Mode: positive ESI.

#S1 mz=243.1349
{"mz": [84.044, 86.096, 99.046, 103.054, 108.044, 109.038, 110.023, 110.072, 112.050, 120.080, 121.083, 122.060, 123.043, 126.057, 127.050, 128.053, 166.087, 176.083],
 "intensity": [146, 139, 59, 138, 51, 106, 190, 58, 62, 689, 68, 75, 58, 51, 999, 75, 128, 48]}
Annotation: C11H19N2O4+; most likely C11H18N2O4 as [M+H]+. No structure assigned. Observed at 37 s.
Possible structures for C11H18N2O4 [M+H]+ (probability): CCC(OC(C)CO)n1cc(C)c(=O)[nH]c1=O, p=0.08; 1-(3,6-dihydroxyhexyl)-5-methylpyrimidine-2,4-dione, Cc1cn(CCC(O)CCCO)c(=O)[nH]c1=O, p=0.03; none of these, p=0.89

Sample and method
Species: Homo sapiens
Instrument: maXis
Preparation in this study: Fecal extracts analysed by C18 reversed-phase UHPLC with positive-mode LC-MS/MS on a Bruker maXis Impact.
Time: post supplementation
Material: feces
Treatment: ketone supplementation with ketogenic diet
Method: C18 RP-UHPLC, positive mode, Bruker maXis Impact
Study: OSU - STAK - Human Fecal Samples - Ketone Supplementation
